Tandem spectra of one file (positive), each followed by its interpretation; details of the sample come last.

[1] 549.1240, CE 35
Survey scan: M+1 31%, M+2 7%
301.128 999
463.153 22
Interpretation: Ion formula probably C25H25O14+. A better scan would help confirm this. Observed at 51.6 min.

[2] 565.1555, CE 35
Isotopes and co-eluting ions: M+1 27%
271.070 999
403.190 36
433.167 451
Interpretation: Ion formula probably C26H29O14+. A better scan would help confirm this. Some main peaks are unassigned, so the spectrum may be mixed. Observed at 46.7 min.

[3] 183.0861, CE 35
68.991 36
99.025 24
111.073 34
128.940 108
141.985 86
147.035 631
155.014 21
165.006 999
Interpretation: Ion formula probably C6H15O6+. A better scan would help confirm this. Some main peaks are unassigned, so the spectrum may be mixed. Observed at 58.8 min.

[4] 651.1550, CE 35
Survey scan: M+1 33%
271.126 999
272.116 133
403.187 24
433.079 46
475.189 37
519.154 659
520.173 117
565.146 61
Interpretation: Ranked ion formulas (unconfirmed): C37H26F3N2O4S+, score 0.31. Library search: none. Observed at 52.8 min.

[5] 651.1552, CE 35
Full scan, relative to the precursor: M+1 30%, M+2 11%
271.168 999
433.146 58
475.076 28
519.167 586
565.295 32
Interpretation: Ion formula C29H31O17+; adduct and structure open. A better scan would help confirm this. Observed at 58.3 min.

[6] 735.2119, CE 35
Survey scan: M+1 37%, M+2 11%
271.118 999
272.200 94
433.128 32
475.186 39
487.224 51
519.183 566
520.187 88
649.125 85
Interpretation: Ranked ion formulas (unconfirmed): C28H40N4O17P+, score 0.19. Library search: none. Observed at 58.1 min.

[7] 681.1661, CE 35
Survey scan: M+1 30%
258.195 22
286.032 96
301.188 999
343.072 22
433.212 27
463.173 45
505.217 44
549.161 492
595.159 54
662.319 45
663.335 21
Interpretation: Ion formula probably C30H33O18+. A better scan would help confirm this. Some main peaks are unassigned, so the spectrum may be mixed. Observed at 54.1 min.

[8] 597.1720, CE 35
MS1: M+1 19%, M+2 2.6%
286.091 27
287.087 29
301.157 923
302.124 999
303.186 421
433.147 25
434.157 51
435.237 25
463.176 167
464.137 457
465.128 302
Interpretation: Ion formula probably C27H31O15+. The selected precursor is its M+2 isotope peak. Observed at 46.5 min.

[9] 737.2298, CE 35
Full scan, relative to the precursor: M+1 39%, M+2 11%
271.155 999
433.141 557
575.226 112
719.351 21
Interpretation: Ranked ion formulas (unconfirmed): C35H37N4O14+, score 0.09. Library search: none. Observed at 47.4 min.

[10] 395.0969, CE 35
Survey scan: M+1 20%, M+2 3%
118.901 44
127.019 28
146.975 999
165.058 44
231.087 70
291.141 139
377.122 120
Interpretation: Ranked ion formulas (unconfirmed): C13H24NaO10S+, score 0.41. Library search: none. Observed at 56.1 min.

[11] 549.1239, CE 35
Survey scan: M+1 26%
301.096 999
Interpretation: Ion formula probably C25H25O14+. A better scan would help confirm this. Some main peaks are unassigned, so the spectrum may be mixed. Observed at 51.7 min.

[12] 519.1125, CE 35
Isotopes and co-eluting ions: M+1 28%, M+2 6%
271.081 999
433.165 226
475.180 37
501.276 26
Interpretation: Ion formula probably C24H23O13+. A better scan would help confirm this. Observed at 49.9 min.
Structure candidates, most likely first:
- Pelargonidin 3-O-(6-O-malonyl-glucoside), O=C(O)CC(=O)OCC1OC(Oc2cc3c(O)cc(O)cc3[o+]c2-c2ccc(O)cc2)C(O)C(O)C1O as [M]+ (7%)
- Malonylgenistin, O=C(O)CC(=O)OCC1OC(Oc2cc(O)c3c(=O)c(-c4ccc(O)cc4)coc3c2)C(O)C(O)C1O as [M+H]+ (3%)
- something else (90%)
Peaks:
- 271.081 C12H15O7+

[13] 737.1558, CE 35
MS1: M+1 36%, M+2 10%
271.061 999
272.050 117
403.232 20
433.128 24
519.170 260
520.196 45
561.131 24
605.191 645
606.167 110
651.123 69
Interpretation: Formula: undetermined. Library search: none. Observed at 49.7 min.

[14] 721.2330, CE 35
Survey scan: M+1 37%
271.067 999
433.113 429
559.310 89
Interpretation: Ion formula probably C34H41O17+. Observed at 51.9 min.
Peaks:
- 433.113 C21H21O10+
- 271.067 C8H15O10+

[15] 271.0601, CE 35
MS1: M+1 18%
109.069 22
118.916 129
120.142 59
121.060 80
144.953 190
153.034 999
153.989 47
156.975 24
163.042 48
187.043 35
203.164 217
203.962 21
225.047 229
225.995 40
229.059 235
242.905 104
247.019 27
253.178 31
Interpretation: Ion formula probably C15H11O5+. Observed at 47.8 min.

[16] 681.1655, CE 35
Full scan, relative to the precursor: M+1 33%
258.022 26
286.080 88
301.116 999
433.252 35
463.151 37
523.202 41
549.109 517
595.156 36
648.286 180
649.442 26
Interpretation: Ion formula probably C30H33O18+. A better scan would help confirm this. Some main peaks are unassigned, so the spectrum may be mixed. Observed at 49.1 min.

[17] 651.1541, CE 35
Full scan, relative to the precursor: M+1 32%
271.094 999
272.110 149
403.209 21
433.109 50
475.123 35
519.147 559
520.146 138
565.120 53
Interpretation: Ion formula probably C29H31O17+. A better scan would help confirm this. Observed at 47.8 min.

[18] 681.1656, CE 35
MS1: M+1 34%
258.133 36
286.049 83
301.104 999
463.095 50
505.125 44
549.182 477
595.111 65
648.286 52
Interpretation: Ion formula probably C30H33O18+. A better scan would help confirm this. Observed at 48.8 min.

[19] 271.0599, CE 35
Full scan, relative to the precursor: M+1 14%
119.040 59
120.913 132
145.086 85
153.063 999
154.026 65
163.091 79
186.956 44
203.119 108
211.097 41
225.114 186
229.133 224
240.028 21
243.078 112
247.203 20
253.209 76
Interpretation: Ion formula probably C15H11O5+. May be an in-source fragment. Some main peaks are unassigned, so the spectrum may be mixed. Observed at 50.0 min.

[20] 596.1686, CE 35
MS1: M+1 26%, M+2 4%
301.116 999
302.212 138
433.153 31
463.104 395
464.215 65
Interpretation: Ion formula probably C27H31O15+. The selected precursor is its M+1 isotope peak. Observed at 46.5 min.

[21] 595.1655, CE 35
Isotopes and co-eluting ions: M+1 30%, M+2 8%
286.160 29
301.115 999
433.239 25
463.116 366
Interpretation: Ion formula C27H31O15+; adduct and structure open. A better scan would help confirm this. Observed at 46.4 min.

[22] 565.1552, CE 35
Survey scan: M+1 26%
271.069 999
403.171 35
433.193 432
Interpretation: Ion formula probably C26H29O14+. A better scan would help confirm this. Some main peaks are unassigned, so the spectrum may be mixed. Observed at 47.1 min.

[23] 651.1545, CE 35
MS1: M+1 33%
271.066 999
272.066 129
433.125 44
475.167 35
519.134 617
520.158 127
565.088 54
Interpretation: Ranked ion formulas (unconfirmed): C23H32N4O16P+, score 0.17. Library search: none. Observed at 54.6 min.

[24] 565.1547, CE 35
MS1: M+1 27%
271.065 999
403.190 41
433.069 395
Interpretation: Ion formula probably C26H29O14+. Observed at 47.0 min.
Structure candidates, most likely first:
- Apiin, O=c1cc(-c2ccc(O)cc2)oc2cc(OC3OC(CO)C(O)C(O)C3OC3OCC(O)(CO)C3O)cc(O)c12 as [M+H]+ (26%)
- Pelargonidin 3-lathyroside, OCC1OC(Oc2cc3c(O)cc(O)cc3[o+]c2-c2ccc(O)cc2)C(OC2OCC(O)C(O)C2O)C(O)C1O as [M]+ (5%)
- something else (69%)
Peaks:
- 271.065 C8H15O10+

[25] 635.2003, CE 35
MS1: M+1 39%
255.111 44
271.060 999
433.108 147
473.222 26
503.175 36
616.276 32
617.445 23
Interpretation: Ranked ion formulas (unconfirmed): C34H32N2NaO9+, score 0.39. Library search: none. Observed at 53.9 min.

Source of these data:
Listed for the study as a whole: Petroselinum crispum, blank sample
Acquired on: LTQ-FT (Thermo Fisher Scientific)
Sample metadata: cultivar: Paramount; treatment: cultivation shelf grown; organism: Petroselinum crispum; tissue: shoot
Dataset: LC-MS analysis of parsley
